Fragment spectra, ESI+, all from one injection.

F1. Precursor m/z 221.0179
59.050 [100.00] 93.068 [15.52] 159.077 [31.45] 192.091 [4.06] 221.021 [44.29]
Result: Tentative composition C8H14BrO2+. This scan alone may not settle the call. RT = 2089 s.
Peaks:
m/z 59.050 C3H7O+
Structure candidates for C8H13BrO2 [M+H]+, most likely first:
ethyl 1-bromocyclopentane-1-carboxylate, CCOC(=O)C1(Br)CCCC1 23%
other 77%

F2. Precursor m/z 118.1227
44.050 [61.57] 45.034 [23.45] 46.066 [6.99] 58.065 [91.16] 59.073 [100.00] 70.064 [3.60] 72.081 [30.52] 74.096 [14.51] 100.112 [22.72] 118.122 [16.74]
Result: Likely N,N-Diethylethanolamine, CCN(CC)CCO (C6H15NO, [M+H]+). Likely class: Organonitrogen compounds. RT = 2090 s.
Peaks:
m/z 118.122 precursor
m/z 100.112 C6H14N+
m/z 74.096 C4H12N+
m/z 72.081 C4H10N+
m/z 58.065 C3H8N+
m/z 46.066 C2H8N+
m/z 45.034 C2H5O+
m/z 44.050 C2H6N+
Structure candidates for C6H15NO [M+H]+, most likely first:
N,N-Diethylethanolamine, CCN(CC)CCO 80%
other 20%

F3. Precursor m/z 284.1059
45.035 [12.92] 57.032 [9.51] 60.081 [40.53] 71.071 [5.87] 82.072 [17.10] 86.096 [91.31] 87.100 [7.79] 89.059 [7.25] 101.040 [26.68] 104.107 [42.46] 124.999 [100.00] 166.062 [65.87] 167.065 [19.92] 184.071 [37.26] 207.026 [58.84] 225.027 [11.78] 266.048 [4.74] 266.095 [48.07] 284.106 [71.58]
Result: Precursor loses H2O to 266.095. Tentative formulas, best first: C13H19NO4P+ (56% of fragment height). If right, neutral C13H18NO4P, [M+H]+. Assuming C13H19NO4P+: assigned ions: 266.095 C13H17NO3P+, 166.062 C5H13NO3P+, 124.999 C2H6O4P+, 104.107 C5H14NO+, 86.096 C5H12N+, 60.081 C3H10N+, 57.032 C3H5O+. RT = 2096 s

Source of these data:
Source: Homo sapiens
Instrument: 6545 Q-TOF LC/MS
Run details: dose: 8 uL injection
Dataset: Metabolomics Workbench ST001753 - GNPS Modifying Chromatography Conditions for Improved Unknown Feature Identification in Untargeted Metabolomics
Tags: GNPS
Accession: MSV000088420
